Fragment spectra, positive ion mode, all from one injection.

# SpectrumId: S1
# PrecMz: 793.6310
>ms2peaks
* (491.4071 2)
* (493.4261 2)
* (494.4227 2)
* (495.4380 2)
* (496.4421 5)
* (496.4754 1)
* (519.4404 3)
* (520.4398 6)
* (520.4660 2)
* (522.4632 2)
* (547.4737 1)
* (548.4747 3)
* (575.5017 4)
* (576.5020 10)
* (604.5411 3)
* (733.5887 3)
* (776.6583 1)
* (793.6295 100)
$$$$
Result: The ion is C49H86NaO6+. Another ion of the same compound would help confirm this. Observed at 564 s.

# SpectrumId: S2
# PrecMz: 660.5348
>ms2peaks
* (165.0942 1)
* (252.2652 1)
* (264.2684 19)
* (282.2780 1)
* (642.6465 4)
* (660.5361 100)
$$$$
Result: Tentatively CCCCCCCCCCCCCC=CC(O)C(COP(=O)(O)OCCC)NC(=O)CCCCCCCCCCCCCCC or a related isomer (C37H74NO6P, [M+H]+). Observed at 556 s.
Peak formulas, by exact mass: 264.2684: C18H34N+ | 282.2780: C18H36NO+ | 660.5361: C37H75NO6P+ precursor
Candidates for C37H74NO6P [M+H]+, with the chance of each: CCCCCCCCCCCCCC=CC(O)C(COP(=O)(O)OCCC)NC(=O)CCCCCCCCCCCCCCC (33%) | not listed (67%)

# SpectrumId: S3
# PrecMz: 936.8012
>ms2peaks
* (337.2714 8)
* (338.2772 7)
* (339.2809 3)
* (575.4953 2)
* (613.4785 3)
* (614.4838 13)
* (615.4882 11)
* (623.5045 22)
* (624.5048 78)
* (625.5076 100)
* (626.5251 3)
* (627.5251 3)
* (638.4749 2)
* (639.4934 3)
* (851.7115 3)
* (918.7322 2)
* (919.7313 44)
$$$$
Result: Best ion formula, uncertain: C60H106NO6+. The call may need more than this one scan. Observed at 572 s.

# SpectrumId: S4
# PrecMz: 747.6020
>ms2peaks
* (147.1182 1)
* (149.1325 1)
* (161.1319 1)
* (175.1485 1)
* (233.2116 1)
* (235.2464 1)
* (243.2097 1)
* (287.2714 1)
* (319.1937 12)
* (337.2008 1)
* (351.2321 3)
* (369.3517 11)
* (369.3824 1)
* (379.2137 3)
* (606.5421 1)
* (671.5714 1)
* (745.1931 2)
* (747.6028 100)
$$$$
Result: The ion is C51H80NaO2+. Another ion of the same compound would help confirm this. Observed at 642 s.

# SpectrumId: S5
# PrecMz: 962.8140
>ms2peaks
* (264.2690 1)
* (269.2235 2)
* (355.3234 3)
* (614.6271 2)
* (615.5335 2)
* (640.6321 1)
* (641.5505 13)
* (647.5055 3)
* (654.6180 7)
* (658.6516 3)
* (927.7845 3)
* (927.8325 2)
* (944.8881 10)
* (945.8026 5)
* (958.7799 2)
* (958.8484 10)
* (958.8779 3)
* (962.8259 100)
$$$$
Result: Best ion formula, uncertain: C62H108NO6+. Observed at 630 s.

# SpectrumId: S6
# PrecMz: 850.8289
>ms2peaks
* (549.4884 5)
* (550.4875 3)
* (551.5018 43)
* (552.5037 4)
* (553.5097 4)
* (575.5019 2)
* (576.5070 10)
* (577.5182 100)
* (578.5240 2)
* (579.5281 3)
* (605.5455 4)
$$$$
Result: Best ion formula, uncertain: C54H108NO5+. Observed at 679 s.

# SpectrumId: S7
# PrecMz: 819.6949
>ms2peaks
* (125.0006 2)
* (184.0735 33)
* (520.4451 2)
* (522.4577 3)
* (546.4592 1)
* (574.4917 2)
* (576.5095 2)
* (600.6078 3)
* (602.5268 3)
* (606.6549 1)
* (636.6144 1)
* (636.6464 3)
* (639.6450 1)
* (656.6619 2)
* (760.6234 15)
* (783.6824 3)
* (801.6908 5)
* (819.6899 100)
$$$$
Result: Tentatively the lipid PC O-38:1 (C46H92NO7P, [M+NH4]+). Observed at 474 s.
Peak formulas, by exact mass: 125.0006: C2H6O4P+ | 184.0735: C5H15NO4P+ | 576.5095: C33H71NO4P+ | 602.5268: C35H73NO4P+ | 636.6464: C45H82N+ loss of CH14NO7P | 760.6234: C43H87NO7P+ loss of C3H9N | 819.6899: C46H96N2O7P+ precursor

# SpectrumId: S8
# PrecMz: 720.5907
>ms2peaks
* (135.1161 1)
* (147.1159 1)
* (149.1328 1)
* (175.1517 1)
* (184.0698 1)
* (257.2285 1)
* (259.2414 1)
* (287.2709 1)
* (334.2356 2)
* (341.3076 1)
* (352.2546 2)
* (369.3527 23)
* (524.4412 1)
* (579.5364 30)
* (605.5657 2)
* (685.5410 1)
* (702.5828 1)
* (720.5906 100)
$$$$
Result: [M+NH4]+ of C47H74O4; best candidate, uncertain: CCCCCC(O)C=CC1C(=O)C=CC1CC=CCCCC(=O)OC1CCC2(C)C(=CCC3C2CCC2(C)C(C(C)CCCC(C)C)CCC32)C1. Class: Steroids and steroid derivatives. A better scan would help confirm this. Observed at 486 s.
Peak formulas, by exact mass: 135.1161: C10H15+ | 369.3527: C27H45+ | 579.5364: C37H71O4+ loss of C10H7N | 605.5657: C43H73O+ loss of C4H5NO3 | 720.5906: C47H78NO4+ precursor
Candidates for C47H74O4 [M+NH4]+, with the chance of each: CCCCCC(O)C=CC1C(=O)C=CC1CC=CCCCC(=O)OC1CCC2(C)C(=CCC3C2CCC2(C)C(C(C)CCCC(C)C)CCC32)C1 (61%) | not listed (39%)

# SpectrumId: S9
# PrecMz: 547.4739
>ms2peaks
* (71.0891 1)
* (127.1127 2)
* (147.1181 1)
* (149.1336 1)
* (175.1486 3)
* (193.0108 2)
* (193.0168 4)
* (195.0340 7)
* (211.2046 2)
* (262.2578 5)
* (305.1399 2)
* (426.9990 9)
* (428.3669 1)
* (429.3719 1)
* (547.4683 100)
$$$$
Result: Small ions: 149.1336 C11H17+, 127.1127 C8H15O+. Formula: undetermined. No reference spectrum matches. Observed at 571 s.

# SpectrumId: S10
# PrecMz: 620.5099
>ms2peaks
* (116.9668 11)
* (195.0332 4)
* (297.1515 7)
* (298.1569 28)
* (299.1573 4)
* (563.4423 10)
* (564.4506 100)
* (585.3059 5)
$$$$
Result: Candidate ion formulas, none certain: C34H70NO8+ 0.43. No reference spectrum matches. Observed at 649 s.

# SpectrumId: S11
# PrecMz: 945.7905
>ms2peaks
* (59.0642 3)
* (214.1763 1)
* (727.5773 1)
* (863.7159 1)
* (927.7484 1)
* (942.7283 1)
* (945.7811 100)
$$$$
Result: Best ion formula, uncertain: C57H105N2O8+. Another ion of the same compound would help confirm this. Observed at 512 s.

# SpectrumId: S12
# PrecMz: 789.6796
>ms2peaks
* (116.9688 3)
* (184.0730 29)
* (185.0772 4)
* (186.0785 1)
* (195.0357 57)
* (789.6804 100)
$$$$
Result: Best ion formula, uncertain: C45H94N2O6P+. Observed at 476 s.

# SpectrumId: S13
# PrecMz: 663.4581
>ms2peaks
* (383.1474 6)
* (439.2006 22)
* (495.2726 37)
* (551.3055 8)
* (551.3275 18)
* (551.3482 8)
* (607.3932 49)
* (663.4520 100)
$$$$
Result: [M+H]+ of C42H63O4P; best candidate, uncertain: Tris(2,4-di-tert-butylphenyl)phosphate, CC(C)(C)c1ccc(OP(=O)(Oc2ccc(C(C)(C)C)cc2C(C)(C)C)Oc2ccc(C(C)(C)C)cc2C(C)(C)C)c(C(C)(C)C)c1. Class: Organic phosphoric acids and derivatives. Observed at 529 s.
Peak formulas, by exact mass: 439.2006: C26H32O4P+ | 551.3275: C34H48O4P+ loss of C8H16 | 607.3932: C38H56O4P+ loss of C4H8 | 663.4520: C42H64O4P+ precursor
Candidates for C42H63O4P [M+H]+, with the chance of each: Tris(2,4-di-tert-butylphenyl)phosphate, CC(C)(C)c1ccc(OP(=O)(Oc2ccc(C(C)(C)C)cc2C(C)(C)C)Oc2ccc(C(C)(C)C)cc2C(C)(C)C)c(C(C)(C)C)c1 (65%) | not listed (35%)

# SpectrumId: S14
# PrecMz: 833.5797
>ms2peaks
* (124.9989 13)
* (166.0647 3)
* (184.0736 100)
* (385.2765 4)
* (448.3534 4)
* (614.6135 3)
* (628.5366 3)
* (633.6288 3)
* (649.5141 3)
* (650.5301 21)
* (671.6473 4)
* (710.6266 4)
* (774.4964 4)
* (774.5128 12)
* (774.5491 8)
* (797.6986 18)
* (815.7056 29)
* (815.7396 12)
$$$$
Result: Best ion formula, uncertain: C47H82N2O8P+. Observed at 489 s.
Peak formulas, by exact mass: 184.0736: C5H15NO4P+

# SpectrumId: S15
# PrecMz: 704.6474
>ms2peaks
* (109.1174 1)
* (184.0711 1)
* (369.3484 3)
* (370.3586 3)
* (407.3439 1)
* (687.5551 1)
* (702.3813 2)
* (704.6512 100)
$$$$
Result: Best ion formula, uncertain: C45H87NO2P+. Observed at 529 s.

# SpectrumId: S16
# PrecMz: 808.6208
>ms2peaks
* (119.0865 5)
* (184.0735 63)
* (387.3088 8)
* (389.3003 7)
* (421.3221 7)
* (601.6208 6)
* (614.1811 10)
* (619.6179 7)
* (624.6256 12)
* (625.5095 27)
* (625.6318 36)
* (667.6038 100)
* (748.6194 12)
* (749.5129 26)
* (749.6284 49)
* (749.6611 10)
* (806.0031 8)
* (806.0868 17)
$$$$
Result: Best ion formula, uncertain: C47H87NO7P+. Class: Glycerophospholipids. A better scan would help confirm this. Observed at 477 s.
Peak formulas, by exact mass: 119.0865: C9H11+ | 184.0735: C5H15NO4P+ | 619.6179: C45H79+ loss of C2H8NO7P | 624.6256: C40H82NO3+ loss of C7H5O4P | 625.5095: C40H67NO4+• | 625.6318: C44H81O+ loss of C3H6NO6P | 667.6038: C45H79O3+ loss of C2H8NO4P

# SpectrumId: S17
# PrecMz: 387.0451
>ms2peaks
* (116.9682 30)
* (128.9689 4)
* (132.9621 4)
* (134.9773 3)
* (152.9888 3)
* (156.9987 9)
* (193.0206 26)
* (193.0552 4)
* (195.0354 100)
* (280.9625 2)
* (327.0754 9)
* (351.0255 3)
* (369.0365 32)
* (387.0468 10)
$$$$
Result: Candidate ion formulas, none certain: C18H12FN2O5S+ 0.40; C15H13F2N2O6S+ 0.34; C16H16N2NaO4S2+ 0.10. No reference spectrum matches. Observed at 817 s.

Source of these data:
Organism listed for the study: Homo sapiens/Rattus norvegicus
Method: QTOF positive mode
Data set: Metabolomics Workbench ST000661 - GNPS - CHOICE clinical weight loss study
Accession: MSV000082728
